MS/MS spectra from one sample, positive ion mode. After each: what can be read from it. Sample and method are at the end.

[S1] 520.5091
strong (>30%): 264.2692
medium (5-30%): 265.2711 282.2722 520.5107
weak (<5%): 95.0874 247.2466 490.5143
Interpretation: Composition C34H66NO2+; not identified further. A better scan would help confirm this. Eluted at 9.3 min.

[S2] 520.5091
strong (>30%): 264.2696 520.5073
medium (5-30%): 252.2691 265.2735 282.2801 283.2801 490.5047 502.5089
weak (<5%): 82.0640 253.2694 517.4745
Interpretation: Ion formula probably C34H66NO2+. A better scan would help confirm this. Eluted at 9.3 min.

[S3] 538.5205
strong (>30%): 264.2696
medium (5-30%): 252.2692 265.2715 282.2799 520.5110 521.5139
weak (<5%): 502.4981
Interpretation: Composition C34H68NO3+; not identified further. A better scan would help confirm this. Eluted at 9.3 min.

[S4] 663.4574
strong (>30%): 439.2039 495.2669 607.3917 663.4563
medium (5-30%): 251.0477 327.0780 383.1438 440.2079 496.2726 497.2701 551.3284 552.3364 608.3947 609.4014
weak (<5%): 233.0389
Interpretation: Mass differences fit C4H8 to 607.3917. Candidate ion formulas, none certain: C37H63N2O8+ (score 0.29, explains 68%). Eluted at 9.6 min.

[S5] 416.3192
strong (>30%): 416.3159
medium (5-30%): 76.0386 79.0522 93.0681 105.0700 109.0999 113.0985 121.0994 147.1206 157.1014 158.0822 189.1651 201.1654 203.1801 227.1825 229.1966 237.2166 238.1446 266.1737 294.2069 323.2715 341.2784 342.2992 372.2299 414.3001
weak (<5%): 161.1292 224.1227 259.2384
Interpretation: Ion formula probably C23H46NO3S+. Eluted at 9.7 min.

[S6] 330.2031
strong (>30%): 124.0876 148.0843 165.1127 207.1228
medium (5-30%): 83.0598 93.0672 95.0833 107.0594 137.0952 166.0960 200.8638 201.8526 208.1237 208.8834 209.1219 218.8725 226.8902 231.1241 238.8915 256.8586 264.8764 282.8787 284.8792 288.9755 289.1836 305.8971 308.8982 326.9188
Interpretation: Fragments with one fitting formula: 166.0960 C8H12N3O+, 165.1127 C8H13N4+, 137.0952 C9H13O+, 107.0594 C6H7N2+, 83.0598 C4H7N2+. Eluted at 10.1 min.

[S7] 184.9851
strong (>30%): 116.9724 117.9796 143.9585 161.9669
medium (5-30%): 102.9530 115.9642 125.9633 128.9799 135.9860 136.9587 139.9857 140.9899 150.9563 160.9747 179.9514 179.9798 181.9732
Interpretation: Reads as inorganic or metal-containing ion. Confidence 0.80. Eluted at 10.2 min.

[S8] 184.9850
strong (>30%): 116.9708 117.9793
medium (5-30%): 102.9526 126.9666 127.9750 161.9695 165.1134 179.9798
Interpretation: Reads as inorganic or metal-containing ion. Confidence 0.80. Eluted at 10.2 min.

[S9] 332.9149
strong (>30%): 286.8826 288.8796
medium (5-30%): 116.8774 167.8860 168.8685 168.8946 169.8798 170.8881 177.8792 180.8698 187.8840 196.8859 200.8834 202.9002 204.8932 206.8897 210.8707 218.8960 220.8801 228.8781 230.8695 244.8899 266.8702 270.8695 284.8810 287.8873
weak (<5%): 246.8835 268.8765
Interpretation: Reads as inorganic or metal-containing ion. Confidence 0.80. Eluted at 10.2 min.

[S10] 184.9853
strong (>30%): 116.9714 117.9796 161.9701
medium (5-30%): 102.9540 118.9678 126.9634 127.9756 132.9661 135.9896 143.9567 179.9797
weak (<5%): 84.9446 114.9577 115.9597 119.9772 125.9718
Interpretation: Reads as inorganic or metal-containing ion. Confidence 0.80. Eluted at 10.2 min.

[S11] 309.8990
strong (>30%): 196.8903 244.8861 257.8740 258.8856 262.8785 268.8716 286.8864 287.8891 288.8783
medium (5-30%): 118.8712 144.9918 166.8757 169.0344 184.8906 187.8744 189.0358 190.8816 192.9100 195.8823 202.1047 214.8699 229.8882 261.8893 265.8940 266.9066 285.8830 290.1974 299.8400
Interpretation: Reads as inorganic or metal-containing ion. Confidence 0.65. Eluted at 10.2 min.

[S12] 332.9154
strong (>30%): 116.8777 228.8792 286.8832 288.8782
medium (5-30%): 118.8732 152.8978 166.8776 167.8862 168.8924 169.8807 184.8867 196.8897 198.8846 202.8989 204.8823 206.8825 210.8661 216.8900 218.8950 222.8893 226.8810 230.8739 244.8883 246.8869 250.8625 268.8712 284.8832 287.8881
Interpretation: Reads as inorganic or metal-containing ion. Confidence 0.80. Eluted at 10.2 min.

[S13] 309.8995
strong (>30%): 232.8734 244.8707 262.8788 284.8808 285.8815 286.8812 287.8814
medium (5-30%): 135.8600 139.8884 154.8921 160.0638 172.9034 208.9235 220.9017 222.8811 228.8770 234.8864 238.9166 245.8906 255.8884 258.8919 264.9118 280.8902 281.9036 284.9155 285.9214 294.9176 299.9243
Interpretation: Reads as inorganic or metal-containing ion. Confidence 0.65. Eluted at 10.2 min.

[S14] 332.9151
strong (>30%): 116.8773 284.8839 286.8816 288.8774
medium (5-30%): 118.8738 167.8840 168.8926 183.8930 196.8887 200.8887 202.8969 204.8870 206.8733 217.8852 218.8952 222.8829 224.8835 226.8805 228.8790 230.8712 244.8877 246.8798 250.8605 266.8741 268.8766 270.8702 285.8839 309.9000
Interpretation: Reads as inorganic or metal-containing ion. Confidence 0.80. Eluted at 10.2 min.

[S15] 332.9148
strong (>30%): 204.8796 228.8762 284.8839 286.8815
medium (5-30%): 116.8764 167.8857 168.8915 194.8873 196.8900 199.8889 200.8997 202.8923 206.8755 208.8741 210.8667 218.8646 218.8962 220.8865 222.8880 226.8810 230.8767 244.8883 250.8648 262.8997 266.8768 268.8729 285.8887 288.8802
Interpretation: Reads as inorganic or metal-containing ion. Confidence 0.80. Eluted at 10.2 min.

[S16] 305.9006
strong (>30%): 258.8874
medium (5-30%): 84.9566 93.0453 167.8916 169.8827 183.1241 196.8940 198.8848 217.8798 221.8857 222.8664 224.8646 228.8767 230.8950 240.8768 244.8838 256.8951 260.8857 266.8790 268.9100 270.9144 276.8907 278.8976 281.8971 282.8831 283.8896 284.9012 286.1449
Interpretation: Reads as inorganic or metal-containing ion. Confidence 0.65. Eluted at 10.2 min.

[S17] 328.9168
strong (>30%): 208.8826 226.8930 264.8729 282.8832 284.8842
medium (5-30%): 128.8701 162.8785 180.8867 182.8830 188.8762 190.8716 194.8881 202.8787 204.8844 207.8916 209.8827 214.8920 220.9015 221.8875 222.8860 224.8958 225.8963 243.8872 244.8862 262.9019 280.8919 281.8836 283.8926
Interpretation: Reads as inorganic or metal-containing ion. Confidence 0.80. Eluted at 10.2 min.

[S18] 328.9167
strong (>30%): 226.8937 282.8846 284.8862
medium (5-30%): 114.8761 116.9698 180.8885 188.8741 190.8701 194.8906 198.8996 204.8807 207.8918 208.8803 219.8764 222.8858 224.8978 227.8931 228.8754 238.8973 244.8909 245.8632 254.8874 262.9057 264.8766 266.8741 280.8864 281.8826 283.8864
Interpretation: Reads as inorganic or metal-containing ion. Confidence 0.80. Eluted at 10.2 min.

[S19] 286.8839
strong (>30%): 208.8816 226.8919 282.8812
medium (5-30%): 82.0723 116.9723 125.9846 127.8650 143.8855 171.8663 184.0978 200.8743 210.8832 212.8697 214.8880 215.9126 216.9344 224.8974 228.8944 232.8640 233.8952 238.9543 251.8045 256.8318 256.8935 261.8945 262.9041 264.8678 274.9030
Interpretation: Reads as inorganic or metal-containing ion. Confidence 0.65. Eluted at 10.2 min.

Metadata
Species: Homo sapiens
Instrument: maXis
This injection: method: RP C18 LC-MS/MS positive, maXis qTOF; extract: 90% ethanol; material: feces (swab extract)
Data set: AMG 500 antibiotics 09222016
Keywords: Fecal, American Gut, antibiotic
